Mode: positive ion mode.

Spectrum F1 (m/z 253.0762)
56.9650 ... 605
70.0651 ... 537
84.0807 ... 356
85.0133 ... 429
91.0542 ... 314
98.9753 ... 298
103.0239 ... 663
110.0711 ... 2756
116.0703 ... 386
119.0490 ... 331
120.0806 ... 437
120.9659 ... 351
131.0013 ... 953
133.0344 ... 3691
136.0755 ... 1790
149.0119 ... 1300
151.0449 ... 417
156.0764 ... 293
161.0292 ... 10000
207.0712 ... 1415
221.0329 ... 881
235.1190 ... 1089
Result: Losses from the precursor: CH2O2 to 207.0712. By mass alone: 136.0755 C8H10NO+, 110.0711 C5H8N3+, 70.0651 C4H8N+. Often a marker: 136.0755 (tyrosine immonium), 110.0711 (histidine immonium); isomers are possible. RT = 20 s

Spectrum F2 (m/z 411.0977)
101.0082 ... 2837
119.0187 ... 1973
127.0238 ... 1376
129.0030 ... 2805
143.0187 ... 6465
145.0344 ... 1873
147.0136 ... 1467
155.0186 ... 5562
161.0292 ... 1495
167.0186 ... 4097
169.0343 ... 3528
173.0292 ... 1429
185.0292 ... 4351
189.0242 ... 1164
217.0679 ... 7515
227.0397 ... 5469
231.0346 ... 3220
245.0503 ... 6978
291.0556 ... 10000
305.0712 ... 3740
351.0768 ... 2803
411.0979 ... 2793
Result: Ranked ion formulas (unconfirmed): C19H20N2NaO5S+ (score 0.12, explains 96%). Losses from the precursor: C2H4O2 to 351.0768, C6H12O6 to 231.0346. RT = 20 s

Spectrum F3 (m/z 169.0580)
70.0652 ... 3481 C4H8N+ (CH2NNaO3 lost)
81.0700 ... 750
84.0444 ... 952 C4H6NO+ (CH4NNaO2 lost)
95.0600 ... 623 C5H7N2+ (H3NaO3 lost)
95.0851 ... 597
110.0601 ... 1344
121.0839 ... 1674
123.0799 ... 637
123.0908 ... 793
124.0367 ... 789 C4H7NNaO2+ (CH3NO lost)
124.0751 ... 706
126.0293 ... 613
134.0599 ... 1177
141.0408 ... 1405
151.0000 ... 657
151.0477 ... 10000 C5H8N2NaO2+ (H2O lost)
151.0857 ... 1819
152.0083 ... 706
152.0318 ... 3999 C5H7NNaO3+ (NH3 lost)
152.0703 ... 3782
154.9419 ... 976
169.0585 ... 3049 C5H10N2NaO3+ (precursor)
Result: [M+Na]+ of C5H10N2O3; best candidate, uncertain: Glutamine, NC(=O)CCC(N)C(=O)O. Class: Carboxylic acids and derivatives. RT = 21 s.
Candidates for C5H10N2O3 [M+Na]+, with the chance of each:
  Glutamine, NC(=O)CCC(N)C(=O)O, p=0.52
  Isoglutamine, NC(=O)C(N)CCC(=O)O, p=0.05
  other, p=0.43

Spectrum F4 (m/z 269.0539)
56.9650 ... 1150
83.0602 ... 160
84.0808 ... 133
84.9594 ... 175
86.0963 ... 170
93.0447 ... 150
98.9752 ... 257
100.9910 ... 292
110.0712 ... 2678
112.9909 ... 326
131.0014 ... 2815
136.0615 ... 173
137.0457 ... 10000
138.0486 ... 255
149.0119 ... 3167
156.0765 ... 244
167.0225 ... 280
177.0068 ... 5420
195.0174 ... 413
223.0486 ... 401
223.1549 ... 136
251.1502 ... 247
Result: By mass alone: 137.0457 C5H5N4O+, 110.0712 C5H8N3+. Often a marker: 110.0712 (histidine immonium); isomers are possible. RT = 21 s

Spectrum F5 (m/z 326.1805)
69.0335 ... 271
69.0699 ... 219
70.0651 ... 1182 C4H8N+
72.0808 ... 296
85.0284 ... 1450 C4H5O2+
86.0317 ... 643
86.0963 ... 10000 C5H12N+
97.0282 ... 285
104.1069 ... 2266 C5H14NO+
110.0711 ... 816 C5H8N3+
116.0705 ... 227
127.0389 ... 271
132.1018 ... 7153 C6H14NO2+ (C8H10N4O2 lost)
145.0497 ... 239
146.0529 ... 174
156.0765 ... 495 C6H10N3O2+ (C8H14N2O2 lost)
181.9797 ... 213
182.9902 ... 361
183.1493 ... 175
206.0557 ... 305
211.1445 ... 303
213.1233 ... 574 C10H17N2O3+ (C4H7N3O lost)
Result: Likely formula C14H23N5O4 ([M+H]+, ion C14H24N5O4+). Class: Polypeptides. A better scan would help confirm this. RT = 22 s

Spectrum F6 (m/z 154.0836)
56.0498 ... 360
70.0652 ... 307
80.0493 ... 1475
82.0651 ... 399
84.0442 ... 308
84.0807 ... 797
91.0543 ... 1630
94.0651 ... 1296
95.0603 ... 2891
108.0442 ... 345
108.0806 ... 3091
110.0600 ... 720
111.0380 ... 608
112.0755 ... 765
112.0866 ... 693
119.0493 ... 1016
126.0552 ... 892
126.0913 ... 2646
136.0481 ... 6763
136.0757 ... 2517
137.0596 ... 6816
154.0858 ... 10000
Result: By mass alone: 112.0866 C5H10N3+, 112.0755 C6H10NO+, 110.0600 C6H8NO+, 108.0442 C6H6NO+, 95.0603 C5H7N2+, 84.0807 C5H10N+, 82.0651 C5H8N+, 80.0493 C5H6N+, 56.0498 C3H6N+. RT = 23 s

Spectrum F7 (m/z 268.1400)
74.0600 ... 334
84.0809 ... 105
86.0963 ... 1716 C5H12N+ (C6H6N4O3 lost)
88.0214 ... 496
106.0628 ... 129
110.0346 ... 114
113.0207 ... 137
119.0350 ... 153
132.0766 ... 138
132.1018 ... 1062 C6H14NO2+ (C5H4N4O lost)
134.0269 ... 822
136.0617 ... 4448 C5H6N5+ (C6H12O3 lost)
137.0457 ... 10000 C5H5N4O+ (C6H13NO2 lost)
152.0568 ... 164
155.0421 ... 108
169.0581 ... 128
169.9858 ... 103
172.9521 ... 108
178.0835 ... 135
222.0011 ... 102
Result: Likely formula C11H17N5O3 ([M+H]+, ion C11H18N5O3+). RT = 23 s

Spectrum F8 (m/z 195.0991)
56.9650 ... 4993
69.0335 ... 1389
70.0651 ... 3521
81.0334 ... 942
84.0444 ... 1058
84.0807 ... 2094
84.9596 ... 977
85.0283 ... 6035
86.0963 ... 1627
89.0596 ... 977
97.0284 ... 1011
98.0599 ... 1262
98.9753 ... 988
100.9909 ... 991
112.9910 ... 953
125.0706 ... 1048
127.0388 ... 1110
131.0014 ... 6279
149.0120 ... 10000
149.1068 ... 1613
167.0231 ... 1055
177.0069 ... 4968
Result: By mass alone: 149.1068 C9H13N2+, 125.0706 C6H9N2O+, 89.0596 C4H9O2+, 86.0963 C5H12N+, 85.0283 C4H5O2+, 84.0807 C5H10N+, 70.0651 C4H8N+, 69.0335 C4H5O+. Often a marker: 86.0963 (leucine or isoleucine immonium), 84.0807 (lysine or pipecolate immonium), 70.0651 (proline immonium); isomers are possible. RT = 24 s

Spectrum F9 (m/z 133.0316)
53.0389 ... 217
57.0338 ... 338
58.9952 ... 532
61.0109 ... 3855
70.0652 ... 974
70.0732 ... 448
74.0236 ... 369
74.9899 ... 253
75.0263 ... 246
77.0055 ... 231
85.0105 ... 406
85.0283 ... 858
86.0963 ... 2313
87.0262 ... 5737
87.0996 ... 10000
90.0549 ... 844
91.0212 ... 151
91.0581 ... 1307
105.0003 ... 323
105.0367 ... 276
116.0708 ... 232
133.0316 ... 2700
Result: Losses from the precursor: CH2O2 to 87.0262. By mass alone: 85.0283 C4H5O2+. RT = 24 s

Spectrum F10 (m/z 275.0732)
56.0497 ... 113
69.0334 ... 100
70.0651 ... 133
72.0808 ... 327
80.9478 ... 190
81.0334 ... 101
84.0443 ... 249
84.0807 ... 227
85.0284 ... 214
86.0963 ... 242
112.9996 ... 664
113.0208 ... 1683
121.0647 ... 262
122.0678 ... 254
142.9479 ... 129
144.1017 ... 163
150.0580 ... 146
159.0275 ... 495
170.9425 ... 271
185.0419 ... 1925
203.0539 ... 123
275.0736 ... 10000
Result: Losses from the precursor: C6H10O5 to 113.0208. By mass alone: 121.0647 C8H9O+, 85.0284 C4H5O2+, 84.0807 C5H10N+, 84.0443 C4H6NO+, 81.0334 C5H5O+, 72.0808 C4H10N+, 70.0651 C4H8N+, 69.0334 C4H5O+, 56.0497 C3H6N+. RT = 25 s

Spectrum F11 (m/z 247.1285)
55.0545 ... 1018 C4H7+ (C6H12N2O5 lost)
69.0699 ... 484 C5H9+ (C5H10N2O5 lost)
70.0651 ... 1060 C4H8N+ (C6H11NO5 lost)
72.0807 ... 10000 C4H10N+ (C6H9NO5 lost)
84.0443 ... 970 C4H6NO+ (C6H13NO4 lost)
84.0806 ... 405 C5H10N+ (C5H9NO5 lost)
86.0963 ... 4917 C5H12N+ (C5H7NO5 lost)
88.0392 ... 273
102.0547 ... 357
104.1068 ... 301
116.0703 ... 402 C5H10NO2+ (C5H9NO3 lost)
118.0861 ... 506 C5H12NO2+ (C5H7NO3 lost)
130.0496 ... 561 C5H8NO3+ (C5H11NO2 lost)
132.1017 ... 257
148.0602 ... 2449 C5H10NO4+ (C5H9NO lost)
175.1186 ... 399
183.1123 ... 327
188.0916 ... 390
201.1228 ... 293
228.9788 ... 303
229.0315 ... 784
229.1186 ... 399
Result: [M+H]+ of C10H18N2O5; probably Val-Glu, CC(C)C(N)C(=O)NC(CCC(=O)O)C(=O)O or a near isomer. Class: Carboxylic acids and derivatives. RT = 26 s.
Candidates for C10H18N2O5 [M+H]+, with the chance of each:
  Val-Glu, CC(C)C(N)C(=O)NC(CCC(=O)O)C(=O)O, p=0.71
  other, p=0.29

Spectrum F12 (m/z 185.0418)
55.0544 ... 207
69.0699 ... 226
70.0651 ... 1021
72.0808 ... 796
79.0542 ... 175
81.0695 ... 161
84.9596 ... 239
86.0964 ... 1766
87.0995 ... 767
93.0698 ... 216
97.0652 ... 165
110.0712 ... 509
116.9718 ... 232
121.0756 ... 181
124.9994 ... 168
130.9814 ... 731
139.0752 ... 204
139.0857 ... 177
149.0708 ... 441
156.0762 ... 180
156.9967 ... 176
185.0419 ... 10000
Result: By mass alone: 55.0544 C4H7+. RT = 27 s

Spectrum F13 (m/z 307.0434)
53.0388 ... 66
57.0336 ... 415 C3H5O+
69.0334 ... 229 C4H5O+
70.0649 ... 89
84.0444 ... 274 C4H6NO+
84.0807 ... 141
85.0283 ... 687 C4H5O2+
86.0962 ... 73
97.0280 ... 205 C5H5O2+
99.0440 ... 353 C5H7O2+
110.0711 ... 80
123.0436 ... 81
127.0387 ... 1142
130.0496 ... 171 C5H8NO3+ (C5H4KN3O2 lost)
136.0753 ... 218 C8H10NO+ (C2H2KN3O4 lost)
145.0493 ... 2637
164.0811 ... 62
165.0540 ... 85
175.0014 ... 4167 C5H4KN4O+ (C5H8O4 lost)
175.0238 ... 153
182.0811 ... 236 C9H12NO3+ (CKN3O2 lost)
307.0431 ... 10000 C10H12KN4O5+ (precursor)
Result: Likely Inosine, O=c1nc[nH]c2c1ncn2C1OC(CO)C(O)C1O (C10H12N4O5, [M+K]+). This ion alone may not settle the call. RT = 28 s

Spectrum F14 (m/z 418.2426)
69.0335 ... 169
69.0700 ... 123
70.0650 ... 386
72.0807 ... 266
76.0392 ... 1305 C2H6NO2+
83.0602 ... 148
84.0443 ... 531 C4H6NO+
84.0806 ... 433 C5H10N+
85.0283 ... 502 C4H5O2+
86.0963 ... 10000 C5H12N+
97.0284 ... 147
110.0711 ... 575
113.0596 ... 1069 C6H9O2+
116.0706 ... 130
120.0806 ... 668 C8H10N+
127.0385 ... 155
129.1023 ... 296
130.0494 ... 149
132.1017 ... 7563 C6H14NO2+
137.0458 ... 292
145.0495 ... 222
166.0859 ... 367
Result: Ion formula probably C20H36NO8+. RT = 29 s

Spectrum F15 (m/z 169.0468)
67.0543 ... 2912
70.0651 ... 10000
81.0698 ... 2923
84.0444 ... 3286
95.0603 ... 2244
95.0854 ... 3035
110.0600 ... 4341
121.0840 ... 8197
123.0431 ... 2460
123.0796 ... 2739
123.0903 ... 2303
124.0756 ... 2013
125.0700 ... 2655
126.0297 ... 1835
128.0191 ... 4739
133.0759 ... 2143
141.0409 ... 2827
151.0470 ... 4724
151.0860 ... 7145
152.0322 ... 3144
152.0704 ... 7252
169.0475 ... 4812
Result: By mass alone: 95.0603 C5H7N2+, 67.0543 C5H7+. RT = 29 s

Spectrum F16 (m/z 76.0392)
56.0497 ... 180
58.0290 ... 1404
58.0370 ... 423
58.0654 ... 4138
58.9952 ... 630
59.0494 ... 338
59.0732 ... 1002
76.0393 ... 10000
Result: Composition C2H6NO2+; not identified further. RT = 29 s

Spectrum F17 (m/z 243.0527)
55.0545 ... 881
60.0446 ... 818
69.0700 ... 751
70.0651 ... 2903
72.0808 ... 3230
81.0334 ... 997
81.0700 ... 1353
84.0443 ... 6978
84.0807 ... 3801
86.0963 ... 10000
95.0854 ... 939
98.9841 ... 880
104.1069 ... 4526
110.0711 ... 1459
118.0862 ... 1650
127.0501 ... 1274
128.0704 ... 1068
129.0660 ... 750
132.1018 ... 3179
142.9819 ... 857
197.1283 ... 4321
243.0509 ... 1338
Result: Ion formula probably C11H12KN2O2+. This ion alone may not settle the call. RT = 29 s

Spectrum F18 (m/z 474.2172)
69.0698 ... 122
70.0651 ... 450 C4H8N+
72.0806 ... 202
84.0443 ... 118
84.0808 ... 162
86.0963 ... 10000 C5H12N+
110.0710 ... 128
120.0806 ... 108
132.1017 ... 7441 C6H14NO2+
137.0456 ... 1223
138.0499 ... 283
Result: Ion formula probably C18H36NO13+. This ion alone may not settle the call. RT = 33 s

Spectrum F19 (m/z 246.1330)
69.0699 ... 295 C5H9+ (C6H11NO5 lost)
70.0652 ... 685 C4H8N+ (C7H12O5 lost)
72.0807 ... 2286 C4H10N+ (C7H10O5 lost)
84.0443 ... 508 C4H6NO+ (C7H14O4 lost)
84.0807 ... 4133 C5H10N+ (C6H10O5 lost)
85.0283 ... 359 C4H5O2+ (C7H15NO3 lost)
85.0647 ... 373 C5H9O+ (C6H11NO4 lost)
86.0963 ... 2191 C5H12N+ (C6H8O5 lost)
87.0551 ... 383
96.0807 ... 396 C6H10N+ (C5H10O5 lost)
102.0547 ... 394 C4H8NO2+ (C7H12O3 lost)
126.0912 ... 431 C7H12NO+ (C4H8O4 lost)
129.1021 ... 555
141.1021 ... 302
143.1178 ... 934
147.0762 ... 1052
156.1018 ... 1388 C8H14NO2+ (C3H6O3 lost)
200.1265 ... 526
212.0917 ... 308 C10H14NO4+ (CH6O lost)
228.1226 ... 3418 C11H18NO4+ (H2O lost)
229.1175 ... 387
246.1333 ... 10000 C11H20NO5+ (precursor)
Result: Composition C11H20NO5+; not identified further. A better scan would help confirm this. RT = 33 s

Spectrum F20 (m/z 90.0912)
56.9650 ... 1794
70.0651 ... 770
72.0443 ... 126
72.0808 ... 10000 C4H10N+ (H2O lost)
79.0177 ... 263
90.0913 ... 5142 C4H12NO+ (precursor)
Result: Tentatively Dimethylethanolamine, CN(C)CCO or a related isomer (C4H11NO, [M+H]+). Class: Organonitrogen compounds. RT = 34 s.
Candidates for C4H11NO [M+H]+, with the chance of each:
  Dimethylethanolamine, CN(C)CCO, p=0.49
  other, p=0.51

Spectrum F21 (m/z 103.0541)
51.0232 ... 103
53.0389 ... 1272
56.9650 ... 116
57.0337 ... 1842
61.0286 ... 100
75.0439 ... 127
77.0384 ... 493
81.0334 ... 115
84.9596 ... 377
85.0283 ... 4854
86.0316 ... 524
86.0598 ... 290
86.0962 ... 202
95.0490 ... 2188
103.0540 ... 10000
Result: Composition C8H7+; not identified further. RT = 35 s

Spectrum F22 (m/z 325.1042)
57.0337 ... 525 C3H5O+
61.0286 ... 711 C2H5O2+
61.0398 ... 677
69.0335 ... 1693 C4H5O+
70.0651 ... 642
73.0284 ... 444 C3H5O2+
81.0334 ... 488 C5H5O+
84.0807 ... 428
85.0283 ... 10000 C4H5O2+
86.0962 ... 345
91.0391 ... 351
97.0283 ... 1918 C5H5O2+
99.0439 ... 475 C5H7O2+
109.0283 ... 897 C6H5O2+
110.0711 ... 271
120.0806 ... 397
127.0388 ... 2510 C6H7O3+ (C8H15KO3 lost)
128.0424 ... 229
145.0494 ... 2520 C6H9O4+ (C8H13KO2 lost)
163.0596 ... 290
293.2112 ... 309
325.1049 ... 1284 C14H22KO6+ (precursor)
Result: Ion formula probably C14H22KO6+. This ion alone may not settle the call. RT = 35 s

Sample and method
Source: Mus musculus
Instrument: Q Exactive
Study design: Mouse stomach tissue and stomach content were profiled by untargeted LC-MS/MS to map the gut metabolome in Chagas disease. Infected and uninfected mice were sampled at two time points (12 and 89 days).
Stomach position: right
Health: Chagas disease (infected)
Method: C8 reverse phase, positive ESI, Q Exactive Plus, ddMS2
Material: stomach tissue
Time: 89 days
Project: Mice GIMap Stomach Positive
Repository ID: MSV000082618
